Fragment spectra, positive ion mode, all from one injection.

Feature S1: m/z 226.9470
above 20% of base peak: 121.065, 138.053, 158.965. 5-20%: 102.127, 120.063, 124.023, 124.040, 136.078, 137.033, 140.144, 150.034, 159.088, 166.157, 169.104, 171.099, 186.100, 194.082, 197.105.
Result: Formula: undetermined. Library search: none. tR 1.5 min.

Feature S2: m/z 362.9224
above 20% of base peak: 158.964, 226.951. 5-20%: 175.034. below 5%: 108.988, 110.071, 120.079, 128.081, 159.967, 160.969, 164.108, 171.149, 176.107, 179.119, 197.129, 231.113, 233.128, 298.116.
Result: Likely inorganic or metal-containing ion. A better scan would help confirm this. tR 1.5 min.

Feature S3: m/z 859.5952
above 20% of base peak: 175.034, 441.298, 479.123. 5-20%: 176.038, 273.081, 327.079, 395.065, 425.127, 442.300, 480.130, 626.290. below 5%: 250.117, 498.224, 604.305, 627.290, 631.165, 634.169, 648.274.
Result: Composition C52H84NaO8+; not identified further. A better scan would help confirm this. tR 1.6 min.
Annotated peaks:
- 175.034 C8H8NaO3+
Possible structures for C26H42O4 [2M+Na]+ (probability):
- Diisononyl phthalate, CC(C)CCCCCCOC(=O)c1ccccc1C(=O)OCCCCCCC(C)C: 29%
- Dinonyl phthalate, CCCCCCCCCOC(=O)c1ccccc1C(=O)OCCCCCCCCC: 5%
- bis(2-ethylheptyl) benzene-1,2-dicarboxylate, CCCCCC(CC)COC(=O)c1ccccc1C(=O)OCC(CC)CCCCC: 4%
- bis(2,6-dimethylheptyl) benzene-1,2-dicarboxylate, CC(C)CCCC(C)COC(=O)c1ccccc1C(=O)OCC(C)CCCC(C)C: 4%
- Di(2,6-dimethyl-4-heptyl) phthalate, CC(C)CC(CC(C)C)OC(=O)c1ccccc1C(=O)OC(CC(C)C)CC(C)C: 3%
- none of these: 55%

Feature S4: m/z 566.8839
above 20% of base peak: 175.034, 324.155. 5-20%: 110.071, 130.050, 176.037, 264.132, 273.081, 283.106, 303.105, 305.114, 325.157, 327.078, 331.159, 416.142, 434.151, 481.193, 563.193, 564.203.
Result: Likely inorganic or metal-containing ion. A better scan would help confirm this. tR 1.6 min.

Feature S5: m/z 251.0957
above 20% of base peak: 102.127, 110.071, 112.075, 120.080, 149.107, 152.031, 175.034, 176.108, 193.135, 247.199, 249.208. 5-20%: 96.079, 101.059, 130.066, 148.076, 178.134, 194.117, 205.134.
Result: Formula: undetermined. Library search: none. tR 1.6 min.

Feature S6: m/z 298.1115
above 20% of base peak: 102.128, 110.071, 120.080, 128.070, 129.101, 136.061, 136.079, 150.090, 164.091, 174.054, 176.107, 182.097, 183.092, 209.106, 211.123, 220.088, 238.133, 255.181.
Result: Composition C11H16N5O5+; not identified further. Likely class: Purine nucleosides. A better scan would help confirm this. tR 1.6 min.
Annotated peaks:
- 110.071 C5H8N3+
- 128.070 C6H10NO2+
- 129.101 C6H13N2O+
- 136.061 C5H6N5+
- 150.090 C9H12NO+

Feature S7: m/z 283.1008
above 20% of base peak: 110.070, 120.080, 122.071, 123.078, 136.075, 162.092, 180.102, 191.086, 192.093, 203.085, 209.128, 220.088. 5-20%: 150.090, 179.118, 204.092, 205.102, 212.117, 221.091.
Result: Ion formula probably C14H16N2NaO3+. Another ion of the same compound would help confirm this. tR 1.7 min.

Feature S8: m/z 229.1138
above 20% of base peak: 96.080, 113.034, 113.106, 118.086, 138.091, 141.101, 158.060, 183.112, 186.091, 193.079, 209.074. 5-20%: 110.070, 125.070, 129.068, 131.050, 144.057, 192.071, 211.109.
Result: Small ions: 118.086 C5H12NO2+, 113.106 C6H13N2+. Formula: undetermined. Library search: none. tR 1.7 min.

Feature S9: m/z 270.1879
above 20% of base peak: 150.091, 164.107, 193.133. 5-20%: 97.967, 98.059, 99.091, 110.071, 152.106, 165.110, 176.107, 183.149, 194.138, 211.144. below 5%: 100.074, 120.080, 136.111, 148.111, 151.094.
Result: C12H24N5O2+; most likely C12H23N5O2 as [M+H]+. No structure assigned. Likely class: Carboxylic acids and derivatives. A better scan would help confirm this. tR 1.8 min.
Annotated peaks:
- 98.059 C5H8NO+
- 99.091 C5H11N2+
- 100.074 C5H10NO+
- 110.071 C5H8N3+
- 136.111 C9H14N+
- 148.111 C10H14N+
- 150.091 C9H12NO+
- 152.106 C9H14NO+
- 164.107 C10H14NO+
- 183.149 C10H19N2O+ loss of C2H5N3O
- 193.133 C11H17N2O+ loss of CH7N3O
- 211.144 C11H19N2O2+ loss of CH5N3
Possible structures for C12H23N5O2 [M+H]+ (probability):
- cyclo(L-Leu-Arg), CC(C)CC1NC(=O)C(CCCNC(=N)N)NC1=O: 49%
- CCC(C)C1NC(=O)C(CCCNC(=N)N)NC1=O (in silico): 4%
- none of these: 47%

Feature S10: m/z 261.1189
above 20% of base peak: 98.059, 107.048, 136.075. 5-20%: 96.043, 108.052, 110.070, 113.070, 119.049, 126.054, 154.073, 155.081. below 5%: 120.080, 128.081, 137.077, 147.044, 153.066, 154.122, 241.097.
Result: Likely cyclo(tyrosyl-prolyl), O=C1NC(Cc2ccc(O)cc2)C(=O)N2CCCC12 or a close isomer (C14H16N2O3, [M+H]+). Likely class: Carboxylic acids and derivatives. tR 1.9 min.
Annotated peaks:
- 96.043 C5H6NO+
- 98.059 C5H8NO+
- 107.048 C7H7O+
- 113.070 C5H9N2O+
- 119.049 C8H7O+
- 126.054 C6H8NO2+
- 136.075 C8H10NO+
- 147.044 C9H7O2+
- 155.081 C7H11N2O2+
Possible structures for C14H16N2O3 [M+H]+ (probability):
- cyclo(tyrosyl-prolyl), O=C1NC(Cc2ccc(O)cc2)C(=O)N2CCCC12: 86%
- O=C1NC2CCCN(C2=O)C1Cc1ccc(O)cc1: 4%
- none of these: 10%

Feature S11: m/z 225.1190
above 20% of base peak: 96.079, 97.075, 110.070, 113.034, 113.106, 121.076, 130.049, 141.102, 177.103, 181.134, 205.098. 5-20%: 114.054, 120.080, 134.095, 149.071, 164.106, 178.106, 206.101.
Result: Ion formula probably C11H17N2O3+. A better scan would help confirm this. tR 1.9 min.
Annotated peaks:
- 96.079 C6H10N+
- 97.075 C5H9N2+
- 113.034 C4H5N2O2+
- 113.106 C6H13N2+
- 114.054 C5H8NO2+
- 121.076 C7H9N2+
- 130.049 C5H8NO3+ loss of C6H9N
- 134.095 C9H12N+ loss of C2H5NO3
- 141.102 C7H13N2O+ loss of C4H4O2
- 149.071 C8H9N2O+ loss of C3H8O2
- 164.106 C10H14NO+ loss of CH3NO2
- 177.103 C10H13N2O+ loss of CH4O2
- 181.134 C10H17N2O+ loss of CO2

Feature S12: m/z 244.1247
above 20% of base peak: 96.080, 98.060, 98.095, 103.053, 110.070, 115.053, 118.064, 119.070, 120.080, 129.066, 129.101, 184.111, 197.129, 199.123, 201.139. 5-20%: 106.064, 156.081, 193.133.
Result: Formula: undetermined. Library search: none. tR 1.9 min.

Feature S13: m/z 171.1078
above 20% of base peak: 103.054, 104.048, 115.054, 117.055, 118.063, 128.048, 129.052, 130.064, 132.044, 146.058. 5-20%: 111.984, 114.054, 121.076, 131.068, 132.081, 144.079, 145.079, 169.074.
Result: Formula: undetermined. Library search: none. tR 2.0 min.

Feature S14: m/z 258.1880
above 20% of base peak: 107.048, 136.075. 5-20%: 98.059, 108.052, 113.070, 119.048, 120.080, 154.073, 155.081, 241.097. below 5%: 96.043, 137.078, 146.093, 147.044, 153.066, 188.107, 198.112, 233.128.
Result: Ranked ion formulas (unconfirmed): C14H28NOS+, score 0.11. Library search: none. tR 2.1 min.

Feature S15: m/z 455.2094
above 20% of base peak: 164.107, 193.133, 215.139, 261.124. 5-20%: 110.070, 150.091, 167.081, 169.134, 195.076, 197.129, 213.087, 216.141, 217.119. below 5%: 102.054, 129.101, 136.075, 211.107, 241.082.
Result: C20H31N4O8+; most likely C20H30N4O8 as [M+H]+. No structure assigned. tR 2.2 min.
Annotated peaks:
- 102.054 C4H8NO2+
- 110.070 C5H8N3+
- 129.101 C6H13N2O+
- 136.075 C8H10NO+
- 150.091 C9H12NO+
- 164.107 C10H14NO+
- 167.081 C8H11N2O2+
- 169.134 C9H17N2O+
- 193.133 C11H17N2O+
- 195.076 C9H11N2O3+
- 197.129 C10H17N2O2+
- 211.107 C10H15N2O3+
- 215.139 C10H19N2O3+
Possible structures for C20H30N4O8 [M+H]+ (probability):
- CC(C)C(NC(=O)C1CCCN1C(=O)C(CCC(=O)O)NC(=O)C1CCC(=O)N1)C(=O)O (in silico): 13%
- none of these: 87%

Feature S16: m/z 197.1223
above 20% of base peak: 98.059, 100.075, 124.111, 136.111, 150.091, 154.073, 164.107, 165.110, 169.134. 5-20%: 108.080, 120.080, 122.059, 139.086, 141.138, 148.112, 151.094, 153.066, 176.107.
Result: Formula: undetermined. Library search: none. tR 2.5 min.

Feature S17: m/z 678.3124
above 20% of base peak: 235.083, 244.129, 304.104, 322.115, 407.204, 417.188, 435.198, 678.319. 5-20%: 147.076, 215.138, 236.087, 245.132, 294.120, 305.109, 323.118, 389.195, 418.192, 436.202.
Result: Ion formula probably C29H44N9O10+. tR 2.6 min.
Annotated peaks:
- 147.076 C5H11N2O3+
- 215.138 C10H19N2O3+
- 678.319 C29H44N9O10+ precursor

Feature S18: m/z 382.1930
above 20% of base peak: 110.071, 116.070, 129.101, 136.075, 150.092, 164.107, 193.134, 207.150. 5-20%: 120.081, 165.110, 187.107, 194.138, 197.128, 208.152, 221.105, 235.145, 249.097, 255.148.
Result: Small ions: 116.070 C5H10NO2+. Ranked ion formulas (unconfirmed): C18H28N3O6+, score 0.09. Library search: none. tR 2.7 min.

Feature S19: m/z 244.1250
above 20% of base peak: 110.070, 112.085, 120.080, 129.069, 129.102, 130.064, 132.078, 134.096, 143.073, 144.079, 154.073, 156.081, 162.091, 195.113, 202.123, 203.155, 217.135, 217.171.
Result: Neutral losses: C5H8O4 to 112.085. Formula: undetermined. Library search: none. tR 2.7 min.

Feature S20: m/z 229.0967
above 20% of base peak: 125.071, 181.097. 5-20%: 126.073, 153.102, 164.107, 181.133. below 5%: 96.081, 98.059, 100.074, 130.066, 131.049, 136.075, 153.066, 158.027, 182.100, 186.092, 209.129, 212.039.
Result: C10H17N2O2S+; most likely C10H16N2O2S as [M+H]+. No structure assigned. A better scan would help confirm this. tR 2.8 min.
Annotated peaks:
- 125.071 C6H9N2O+
- 153.102 C8H13N2O+ loss of C2H4OS
- 164.107 C10H14NO+ loss of H3NOS
- 181.097 C9H13N2O2+ loss of CH4S
- 181.133 C10H17N2O+ loss of OS
- 186.092 C9H16NOS+ loss of HNCO
Possible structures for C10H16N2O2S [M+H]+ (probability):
- cyclo(methionylpropyl), CSCCC1NC(=O)C2CCCN2C1=O: 38%
- none of these: 62%

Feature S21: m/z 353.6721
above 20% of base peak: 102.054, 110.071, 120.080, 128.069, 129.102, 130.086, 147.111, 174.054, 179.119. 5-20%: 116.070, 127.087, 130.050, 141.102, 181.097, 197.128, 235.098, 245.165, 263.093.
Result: Small ions: 116.070 C5H10NO2+, 102.054 C4H8NO2+. Formula: undetermined. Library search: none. tR 2.8 min.

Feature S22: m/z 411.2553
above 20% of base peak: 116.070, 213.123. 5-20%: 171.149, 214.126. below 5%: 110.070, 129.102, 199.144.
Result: Likely CC(C)C(N)C(=O)NC(C(=O)N1CCCC1C(=O)N1CCCC1C(=O)O)C(C)C or a close isomer (C20H34N4O5, [M+H]+). Likely class: Polypeptides. tR 2.8 min.
Annotated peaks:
- 116.070 C5H10NO2+
- 171.149 C9H19N2O+
- 213.123 C10H17N2O3+
Possible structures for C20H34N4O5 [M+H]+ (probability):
- CC(C)C(N)C(=O)NC(C(=O)N1CCCC1C(=O)N1CCCC1C(=O)O)C(C)C: 78%
- none of these: 22%

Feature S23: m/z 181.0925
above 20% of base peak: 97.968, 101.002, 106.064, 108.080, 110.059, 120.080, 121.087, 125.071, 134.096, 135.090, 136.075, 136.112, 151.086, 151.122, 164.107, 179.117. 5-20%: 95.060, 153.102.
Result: Small ions: 136.112 C9H14N+. Formula: undetermined. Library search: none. tR 2.9 min.

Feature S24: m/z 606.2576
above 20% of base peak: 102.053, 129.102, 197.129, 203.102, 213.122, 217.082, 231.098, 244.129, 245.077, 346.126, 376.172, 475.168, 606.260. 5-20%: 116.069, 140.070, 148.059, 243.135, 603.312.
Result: C24H40N5O13+; most likely C24H39N5O13 as [M+H]+. No structure assigned. tR 2.9 min.
Annotated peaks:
- 102.053 C4H8NO2+
- 116.069 C5H10NO2+
- 129.102 C6H13N2O+
- 140.070 C7H10NO2+
- 197.129 C10H17N2O2+
- 203.102 C8H15N2O4+
- 213.122 C10H17N2O3+
- 217.082 C8H13N2O5+
- 346.126 C13H20N3O8+
- 606.260 C24H40N5O13+ precursor

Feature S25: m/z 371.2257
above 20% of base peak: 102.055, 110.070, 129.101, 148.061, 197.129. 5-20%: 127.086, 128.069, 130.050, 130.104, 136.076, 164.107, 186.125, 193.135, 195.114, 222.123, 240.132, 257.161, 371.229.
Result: Small ions: 102.055 C4H8NO2+. Formula: undetermined. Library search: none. tR 3.1 min.

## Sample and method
Species: Photorhabdus or Xenorhabdus
MS platform: impact
Preparation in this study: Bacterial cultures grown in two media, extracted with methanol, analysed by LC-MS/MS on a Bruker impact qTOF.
Run details: material: bacterial culture extract; extract: methanol; method: Bruker impact qTOF LC-MS/MS
Study: PhotoXeno Thai screen
MassIVE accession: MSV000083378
